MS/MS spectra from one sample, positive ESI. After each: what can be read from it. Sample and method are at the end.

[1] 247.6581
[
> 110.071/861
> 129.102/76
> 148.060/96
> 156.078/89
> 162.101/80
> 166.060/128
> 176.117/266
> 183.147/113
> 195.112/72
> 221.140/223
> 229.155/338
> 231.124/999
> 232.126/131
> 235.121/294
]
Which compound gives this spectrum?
Unassigned. RT 1.1 min.

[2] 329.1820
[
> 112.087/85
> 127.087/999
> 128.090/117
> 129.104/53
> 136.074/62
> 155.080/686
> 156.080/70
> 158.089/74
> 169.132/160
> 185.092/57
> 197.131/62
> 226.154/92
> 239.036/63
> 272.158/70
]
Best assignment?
Likely formula C14H24N4O5 ([M+H]+, ion C14H25N4O5+). A better scan would help confirm this. Confidence 0.73. RT 1.8 min.
Peak assignments: m/z 112.087 C5H10N3+; m/z 127.087 C6H11N2O+; m/z 156.080 C11H10N+; m/z 185.092 C8H13N2O3+; m/z 226.154 C11H20N3O2+

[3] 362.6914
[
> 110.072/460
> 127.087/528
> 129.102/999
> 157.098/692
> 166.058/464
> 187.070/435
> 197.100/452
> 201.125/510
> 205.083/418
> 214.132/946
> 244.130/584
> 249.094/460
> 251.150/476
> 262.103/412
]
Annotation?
Fragments with one fitting formula: 129.102 C6H13N2O+, 127.087 C6H11N2O+. RT 1.2 min.

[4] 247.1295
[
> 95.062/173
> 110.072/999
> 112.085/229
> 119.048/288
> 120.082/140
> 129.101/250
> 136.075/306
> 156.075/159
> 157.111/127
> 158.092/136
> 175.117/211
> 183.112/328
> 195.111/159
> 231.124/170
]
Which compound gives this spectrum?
Tentative composition C10H19N2O5+. A better scan would help confirm this. RT 1.6 min.

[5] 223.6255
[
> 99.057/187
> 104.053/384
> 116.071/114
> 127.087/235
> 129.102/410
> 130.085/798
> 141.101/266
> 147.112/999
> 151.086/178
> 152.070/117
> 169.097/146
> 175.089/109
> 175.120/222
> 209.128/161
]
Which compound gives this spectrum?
No confident match or formula. RT 1.1 min.

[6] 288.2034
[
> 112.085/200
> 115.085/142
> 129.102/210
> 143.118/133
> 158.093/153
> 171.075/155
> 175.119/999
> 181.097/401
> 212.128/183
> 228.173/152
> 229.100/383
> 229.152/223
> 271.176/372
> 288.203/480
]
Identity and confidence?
Likely formula C12H25N5O3 ([M+H]+, ion C12H26N5O3+). Class: Carboxylic acids and derivatives. Confidence 0.76. RT 1.2 min.
Peak assignments: m/z 129.102 C6H13N2O+; m/z 143.118 C7H15N2O+; m/z 171.075 C5H9N5O2+•; m/z 175.119 C6H15N4O2+; m/z 181.097 C9H13N2O2+; m/z 271.176 C12H23N4O3+ loss of NH3; m/z 288.203 C12H26N5O3+ precursor

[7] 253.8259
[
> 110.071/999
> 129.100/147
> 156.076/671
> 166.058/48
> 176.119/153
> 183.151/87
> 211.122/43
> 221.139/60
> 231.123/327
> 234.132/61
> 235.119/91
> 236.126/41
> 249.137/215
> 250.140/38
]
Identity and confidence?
Unknown. RT 0.8 min.

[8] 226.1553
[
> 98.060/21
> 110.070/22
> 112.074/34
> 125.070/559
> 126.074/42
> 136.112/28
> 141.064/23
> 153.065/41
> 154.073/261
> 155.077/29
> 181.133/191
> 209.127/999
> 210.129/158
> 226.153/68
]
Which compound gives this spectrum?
Tentative composition C11H20N3O2+. This spectrum alone may not be enough to confirm it. RT 1.2 min.

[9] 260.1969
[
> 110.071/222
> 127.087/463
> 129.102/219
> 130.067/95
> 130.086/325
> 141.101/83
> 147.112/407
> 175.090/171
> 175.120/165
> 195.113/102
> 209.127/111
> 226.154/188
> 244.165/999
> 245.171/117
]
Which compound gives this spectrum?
Likely formula C12H25N3O3 ([M+H]+, ion C12H26N3O3+). Confidence 0.79. RT 1.2 min.
Peak assignments: m/z 110.071 C5H8N3+; m/z 127.087 C6H11N2O+; m/z 129.102 C6H13N2O+; m/z 130.086 C6H12NO2+; m/z 147.112 C6H15N2O2+; m/z 244.165 C11H22N3O3+ loss of CH4

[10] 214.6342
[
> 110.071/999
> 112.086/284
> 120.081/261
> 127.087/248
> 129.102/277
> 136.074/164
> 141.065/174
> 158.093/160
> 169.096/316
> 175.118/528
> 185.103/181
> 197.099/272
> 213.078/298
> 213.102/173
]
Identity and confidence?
Not annotated. RT 1.6 min.

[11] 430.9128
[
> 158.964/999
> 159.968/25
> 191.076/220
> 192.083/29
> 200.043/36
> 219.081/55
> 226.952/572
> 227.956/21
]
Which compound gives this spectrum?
Reads as salt cluster ion (C6O6F9Na4+). Confidence 0.95. RT 0.9 min.

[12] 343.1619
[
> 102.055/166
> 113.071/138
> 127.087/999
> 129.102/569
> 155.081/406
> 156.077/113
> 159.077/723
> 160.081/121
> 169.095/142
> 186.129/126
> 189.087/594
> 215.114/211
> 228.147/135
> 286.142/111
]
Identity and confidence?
Fragments with one fitting formula: 156.077 C6H10N3O2+, 129.102 C6H13N2O+, 127.087 C6H11N2O+, 113.071 C5H9N2O+, 102.055 C4H8NO2+. RT 1.1 min.

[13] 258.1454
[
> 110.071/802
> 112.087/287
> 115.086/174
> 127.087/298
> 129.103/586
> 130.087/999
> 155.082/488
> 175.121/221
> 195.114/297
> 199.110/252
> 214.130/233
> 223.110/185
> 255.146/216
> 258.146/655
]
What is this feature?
Likely formula C11H19N3O4 ([M+H]+, ion C11H20N3O4+). Confidence 0.71. RT 1.0 min.
Peak assignments: m/z 110.071 C5H8N3+; m/z 112.087 C5H10N3+; m/z 115.086 C5H11N2O+; m/z 127.087 C6H11N2O+; m/z 129.103 C6H13N2O+; m/z 130.087 C6H12NO2+; m/z 155.082 C7H11N2O2+; m/z 195.114 C10H15N2O2+ loss of CH5NO2; m/z 258.146 C11H20N3O4+ precursor

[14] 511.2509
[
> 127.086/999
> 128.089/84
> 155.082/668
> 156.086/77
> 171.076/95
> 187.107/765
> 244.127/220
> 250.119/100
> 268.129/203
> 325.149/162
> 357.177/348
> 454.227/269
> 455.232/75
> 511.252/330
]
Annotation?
Tentatively CC(NC(=O)C1CCCN1C(=O)CNC(=O)C1CC(O)CN1C(=O)C1CCCN1C(=O)CN)C(=O)O or a related isomer (C22H34N6O8, [M+H]+). Confidence 0.57. RT 1.8 min.
Peak assignments: m/z 127.086 C6H11N2O+; m/z 155.082 C7H11N2O2+; m/z 171.076 C7H11N2O3+; m/z 187.107 C8H15N2O3+; m/z 244.127 C8H16N6O3+•; m/z 250.119 C12H16N3O3+; m/z 268.129 C12H18N3O4+; m/z 325.149 C14H21N4O5+; m/z 357.177 C15H25N4O6+; m/z 454.227 C20H32N5O7+ loss of C2H3NO; m/z 511.252 C22H35N6O8+ precursor
Chance of each structure for C22H34N6O8 [M+H]+: CC(NC(=O)C1CCCN1C(=O)CNC(=O)C1CC(O)CN1C(=O)C1CCCN1C(=O)CN)C(=O)O: 0.57; none of these: 0.43

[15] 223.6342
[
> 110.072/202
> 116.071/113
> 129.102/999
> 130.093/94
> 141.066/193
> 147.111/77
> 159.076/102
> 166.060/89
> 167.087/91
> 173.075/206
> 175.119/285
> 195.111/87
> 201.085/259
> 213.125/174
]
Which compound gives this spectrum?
Unassigned. RT 1.0 min.

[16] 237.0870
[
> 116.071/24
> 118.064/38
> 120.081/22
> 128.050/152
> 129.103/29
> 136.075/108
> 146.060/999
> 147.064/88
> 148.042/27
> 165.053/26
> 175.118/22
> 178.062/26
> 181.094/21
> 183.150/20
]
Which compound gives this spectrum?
Likely formula C11H12N2O4 ([M+H]+, ion C11H13N2O4+). Confidence 0.72. RT 1.9 min.
Peak assignments: m/z 128.050 C9H6N+; m/z 136.075 C8H10NO+; m/z 146.060 C9H8NO+ loss of C2H5NO3
Chance of each structure for C11H12N2O4 [M+H]+: 3-(3-hydroxy-2-oxo-2,3-dihydro-1H-indol-3-yl)-alanine, NC(CC1(O)C(=O)Nc2ccccc21)C(=O)O: 0.21; Formylkynurenine, NC(CC(=O)c1ccccc1NC=O)C(=O)O: 0.11; none of these: 0.68

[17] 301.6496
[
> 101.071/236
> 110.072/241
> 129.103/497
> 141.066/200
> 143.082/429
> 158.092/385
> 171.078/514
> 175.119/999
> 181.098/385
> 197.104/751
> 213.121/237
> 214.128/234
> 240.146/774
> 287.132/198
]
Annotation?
Fragments with one fitting formula: 101.071 C4H9N2O+. RT 1.0 min.

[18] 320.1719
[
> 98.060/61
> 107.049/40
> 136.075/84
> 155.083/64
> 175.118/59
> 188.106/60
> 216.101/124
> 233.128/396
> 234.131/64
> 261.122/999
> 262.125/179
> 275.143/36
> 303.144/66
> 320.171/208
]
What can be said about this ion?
Tentatively N=C(N)NCCCC1NC(=O)C(Cc2ccc(O)cc2)NC1=O or a related isomer (C15H21N5O3, [M+H]+). Confidence 0.67. RT 1.7 min.
Peak assignments: m/z 98.060 C5H8NO+; m/z 216.101 C13H14NO2+; m/z 233.128 C13H17N2O2+ loss of C2H5N3O; m/z 320.171 C15H22N5O3+ precursor
Chance of each structure for C15H21N5O3 [M+H]+: N=C(N)NCCCC1NC(=O)C(Cc2ccc(O)cc2)NC1=O: 0.67; none of these: 0.33

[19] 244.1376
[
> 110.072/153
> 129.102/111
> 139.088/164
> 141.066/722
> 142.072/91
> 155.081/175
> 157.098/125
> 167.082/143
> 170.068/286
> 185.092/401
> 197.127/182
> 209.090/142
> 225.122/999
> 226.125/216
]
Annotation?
Not annotated. RT 1.0 min.

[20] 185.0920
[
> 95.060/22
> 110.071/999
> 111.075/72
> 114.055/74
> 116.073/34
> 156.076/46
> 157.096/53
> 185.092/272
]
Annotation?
The ion is C8H13N2O3+. A better scan would help confirm this. RT 1.7 min.

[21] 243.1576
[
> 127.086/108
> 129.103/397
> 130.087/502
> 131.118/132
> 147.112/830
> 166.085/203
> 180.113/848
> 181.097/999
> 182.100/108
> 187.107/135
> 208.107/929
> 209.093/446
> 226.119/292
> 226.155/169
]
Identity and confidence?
Unassigned. RT 1.1 min.

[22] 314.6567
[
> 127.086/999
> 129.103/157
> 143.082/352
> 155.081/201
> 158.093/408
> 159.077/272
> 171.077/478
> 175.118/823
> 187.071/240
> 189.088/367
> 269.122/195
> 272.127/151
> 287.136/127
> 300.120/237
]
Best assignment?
Unassigned. RT 1.0 min.

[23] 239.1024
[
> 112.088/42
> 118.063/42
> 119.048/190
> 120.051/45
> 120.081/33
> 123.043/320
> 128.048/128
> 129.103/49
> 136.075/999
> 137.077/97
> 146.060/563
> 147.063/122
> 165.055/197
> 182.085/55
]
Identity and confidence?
[M+H]+ of C11H14N2O4; probably Gly-Tyr, NCC(=O)NC(Cc1ccc(O)cc1)C(=O)O or a near isomer. Confidence 0.89. RT 1.8 min.
Peak assignments: m/z 123.043 C7H7O2+; m/z 136.075 C8H10NO+; m/z 146.060 C9H8NO+ loss of C2H7NO3; m/z 165.055 C9H9O3+ loss of C2H6N2O
Chance of each structure for C11H14N2O4 [M+H]+: Gly-Tyr, NCC(=O)NC(Cc1ccc(O)cc1)C(=O)O: 0.89; none of these: 0.11

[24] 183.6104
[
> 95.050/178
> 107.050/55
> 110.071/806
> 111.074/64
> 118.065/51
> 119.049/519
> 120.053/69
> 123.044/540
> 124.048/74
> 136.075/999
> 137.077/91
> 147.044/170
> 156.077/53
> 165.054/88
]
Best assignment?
Not annotated. RT 1.3 min.

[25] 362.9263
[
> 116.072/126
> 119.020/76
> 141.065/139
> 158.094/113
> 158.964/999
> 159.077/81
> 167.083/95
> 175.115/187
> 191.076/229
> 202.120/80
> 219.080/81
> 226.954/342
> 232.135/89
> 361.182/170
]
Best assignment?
Reads as salt cluster ion (C5HO6F6Na4+). A better scan would help confirm this. Confidence 0.94. RT 0.9 min.

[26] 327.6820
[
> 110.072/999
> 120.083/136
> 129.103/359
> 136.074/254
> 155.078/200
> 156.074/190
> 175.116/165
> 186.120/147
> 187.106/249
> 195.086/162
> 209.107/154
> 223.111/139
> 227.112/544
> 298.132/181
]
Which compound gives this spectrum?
No confident match or formula. RT 1.6 min.

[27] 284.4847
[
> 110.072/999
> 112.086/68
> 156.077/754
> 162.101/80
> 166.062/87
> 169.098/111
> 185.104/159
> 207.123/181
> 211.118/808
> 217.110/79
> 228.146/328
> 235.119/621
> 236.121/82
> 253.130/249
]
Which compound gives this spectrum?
Not annotated. RT 0.8 min.

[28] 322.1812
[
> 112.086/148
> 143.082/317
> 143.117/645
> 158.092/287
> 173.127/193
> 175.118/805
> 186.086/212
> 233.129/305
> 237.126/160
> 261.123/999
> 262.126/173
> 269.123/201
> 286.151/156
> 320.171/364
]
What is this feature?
Fragments with one fitting formula: 143.082 C6H11N2O2+, 112.086 C5H10N3+. RT 1.8 min.

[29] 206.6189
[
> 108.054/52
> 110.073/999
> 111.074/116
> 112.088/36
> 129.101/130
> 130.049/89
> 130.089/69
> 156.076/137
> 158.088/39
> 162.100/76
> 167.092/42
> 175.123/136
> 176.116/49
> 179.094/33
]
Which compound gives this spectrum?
No confident match or formula. RT 0.8 min.

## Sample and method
Source: Cutibacterium acnes
Instrument: maXis
Preparation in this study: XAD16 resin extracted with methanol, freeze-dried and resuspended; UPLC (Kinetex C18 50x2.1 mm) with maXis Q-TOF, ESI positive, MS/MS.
Run details: extract: methanol-water (4:1); material: culture XAD16 extract; setting: anaerobic; strain: KPA171202; treatment: monoculture; method: C18 reversed phase, maXis Q-TOF, ESI positive; medium: BHI with XAD16
Project: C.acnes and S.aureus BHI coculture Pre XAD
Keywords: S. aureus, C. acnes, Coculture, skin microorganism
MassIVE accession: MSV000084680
